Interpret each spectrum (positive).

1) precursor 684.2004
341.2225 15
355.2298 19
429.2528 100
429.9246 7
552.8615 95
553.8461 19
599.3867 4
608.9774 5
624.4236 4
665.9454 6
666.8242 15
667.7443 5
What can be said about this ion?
Reads as siloxane background ion. This scan alone may not settle the call. Estimated probability 0.93. Retention 89.7 min.

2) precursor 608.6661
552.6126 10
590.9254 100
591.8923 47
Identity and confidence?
Reads as inorganic or metal-containing ion. This scan alone may not settle the call. Estimated probability 0.77. Retention 88.8 min.

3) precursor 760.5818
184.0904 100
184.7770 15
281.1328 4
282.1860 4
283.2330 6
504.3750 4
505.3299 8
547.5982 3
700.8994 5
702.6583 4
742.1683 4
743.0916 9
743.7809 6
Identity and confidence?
Composition C42H83NO8P+; not identified further. This scan alone may not settle the call. Retention 89.9 min.

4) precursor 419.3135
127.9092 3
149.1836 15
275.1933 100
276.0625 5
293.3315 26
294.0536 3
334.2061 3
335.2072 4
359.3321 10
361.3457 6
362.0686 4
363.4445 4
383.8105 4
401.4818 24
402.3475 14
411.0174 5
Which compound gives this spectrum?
Best ion formula, uncertain: C26H43O4+. This scan alone may not settle the call. Much of the strong signal is not assigned to this ion. Retention 88.7 min.

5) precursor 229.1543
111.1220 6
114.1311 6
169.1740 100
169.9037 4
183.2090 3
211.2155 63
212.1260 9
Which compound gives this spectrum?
Composition C11H21N2O3+; not identified further. This scan alone may not settle the call. Much of the strong signal is not assigned to this ion. Retention 89.8 min.

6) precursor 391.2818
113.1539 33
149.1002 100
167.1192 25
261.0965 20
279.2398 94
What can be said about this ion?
Best ion formula, uncertain: C24H39O4+. This scan alone may not settle the call. Much of the strong signal is not assigned to this ion. Retention 89.6 min.

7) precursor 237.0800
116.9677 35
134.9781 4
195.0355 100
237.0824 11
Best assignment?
Reads as calcium adduct ion (CaC8H21O3S+). Estimated probability 0.93. Retention 88.8 min.

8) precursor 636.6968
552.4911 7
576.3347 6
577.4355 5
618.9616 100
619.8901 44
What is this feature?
Reads as inorganic or metal-containing ion. Estimated probability 0.65. Retention 88.9 min.

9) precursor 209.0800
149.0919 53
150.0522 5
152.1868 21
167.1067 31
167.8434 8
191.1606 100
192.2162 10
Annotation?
Unassigned. Retention 88.8 min.

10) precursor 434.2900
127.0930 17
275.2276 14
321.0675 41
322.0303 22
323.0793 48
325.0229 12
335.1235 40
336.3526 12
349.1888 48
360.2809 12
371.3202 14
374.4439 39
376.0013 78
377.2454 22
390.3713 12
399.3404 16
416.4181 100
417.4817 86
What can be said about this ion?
Best ion formula, uncertain: C25H40NO5+. This scan alone may not settle the call. Much of the strong signal is not assigned to this ion. Retention 89.0 min.

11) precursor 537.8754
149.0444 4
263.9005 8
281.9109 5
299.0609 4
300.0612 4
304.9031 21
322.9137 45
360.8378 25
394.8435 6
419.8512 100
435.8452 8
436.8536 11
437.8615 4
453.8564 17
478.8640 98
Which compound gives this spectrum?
Reads as inorganic or metal-containing ion. Estimated probability 0.80. Retention 89.6 min.

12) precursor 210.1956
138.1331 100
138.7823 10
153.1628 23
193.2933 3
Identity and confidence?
Composition C12H24N3+; not identified further. This scan alone may not settle the call. Much of the strong signal is not assigned to this ion. Retention 88.7 min.

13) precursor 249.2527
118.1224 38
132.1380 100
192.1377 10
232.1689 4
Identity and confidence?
Low-mass fragments fit 132.1380 C7H18NO+, 118.1224 C6H16NO+. Retention 89.3 min.

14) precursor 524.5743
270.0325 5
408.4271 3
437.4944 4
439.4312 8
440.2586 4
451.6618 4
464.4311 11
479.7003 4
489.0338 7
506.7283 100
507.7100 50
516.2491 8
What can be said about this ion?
Best ion formula, uncertain: C35H74NO+. This scan alone may not settle the call. Retention 88.6 min.

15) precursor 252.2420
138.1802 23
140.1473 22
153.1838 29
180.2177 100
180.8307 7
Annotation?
Composition C15H30N3+; not identified further. This scan alone may not settle the call. Much of the strong signal is not assigned to this ion. Retention 89.0 min.

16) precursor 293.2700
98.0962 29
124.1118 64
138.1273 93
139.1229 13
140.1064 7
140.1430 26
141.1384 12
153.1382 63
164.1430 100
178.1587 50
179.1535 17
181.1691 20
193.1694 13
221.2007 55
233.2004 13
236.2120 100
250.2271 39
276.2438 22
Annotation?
Neutral losses: NH3 to 276.2438. Formula candidates: C17H33N4+ (score 0.66, explains 93%). Top candidate: [M+H]+ of C17H32N4. Assuming C17H33N4+: main product ions: 276.2438 C17H30N3+, 250.2271 C15H28N3+, 236.2120 C14H26N3+, 233.2004 C15H25N2+, 221.2007 C14H25N2+, 193.1694 C12H21N2+, 181.1691 C11H21N2+, 179.1535 C11H19N2+, 178.1587 C12H20N+, 164.1430 C11H18N+, 153.1382 C9H17N2+, 141.1384 C8H17N2+, 140.1430 C9H18N+, 139.1229 C8H15N2+, 138.1273 C9H16N+, 124.1118 C8H14N+, 98.0962 C6H12N+. Retention 89.2 min.

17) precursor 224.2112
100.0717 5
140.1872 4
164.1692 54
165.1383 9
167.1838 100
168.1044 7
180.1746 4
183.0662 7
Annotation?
Composition C13H26N3+; not identified further. This scan alone may not settle the call. Much of the strong signal is not assigned to this ion. Retention 89.3 min.

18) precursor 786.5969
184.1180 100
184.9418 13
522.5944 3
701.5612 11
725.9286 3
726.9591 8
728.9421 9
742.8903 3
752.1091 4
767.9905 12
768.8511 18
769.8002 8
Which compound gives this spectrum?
Best ion formula, uncertain: C44H85NO8P+. Much of the strong signal is not assigned to this ion. Retention 89.1 min.

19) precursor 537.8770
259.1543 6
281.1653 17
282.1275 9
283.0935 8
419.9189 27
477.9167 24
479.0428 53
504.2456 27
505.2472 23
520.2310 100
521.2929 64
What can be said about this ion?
Reads as inorganic or metal-containing ion. This scan alone may not settle the call. Estimated probability 0.78. Retention 88.6 min.

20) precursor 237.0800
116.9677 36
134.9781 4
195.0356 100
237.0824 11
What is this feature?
Reads as calcium adduct ion (CaC8H21O3S+). Estimated probability 0.93. Retention 89.8 min.

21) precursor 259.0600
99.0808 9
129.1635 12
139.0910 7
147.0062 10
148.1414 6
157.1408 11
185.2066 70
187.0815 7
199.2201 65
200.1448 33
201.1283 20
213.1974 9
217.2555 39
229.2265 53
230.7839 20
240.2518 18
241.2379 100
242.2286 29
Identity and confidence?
Low-mass fragments fit 99.0808 C6H11O+. Retention 90.0 min.

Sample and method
Sample origin: Homo sapiens
Acquired on: LTQ Orbitrap Velos
Preparation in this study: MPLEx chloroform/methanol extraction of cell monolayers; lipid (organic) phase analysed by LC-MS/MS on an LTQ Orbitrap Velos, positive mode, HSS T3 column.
Sample metadata: treatment: icMERS-CoV infection; material: primary human airway epithelial cells; method: lipidomics LC-MS/MS positive mode, HSS T3 column, LTQ Orbitrap Velos; time: 36 h
Project: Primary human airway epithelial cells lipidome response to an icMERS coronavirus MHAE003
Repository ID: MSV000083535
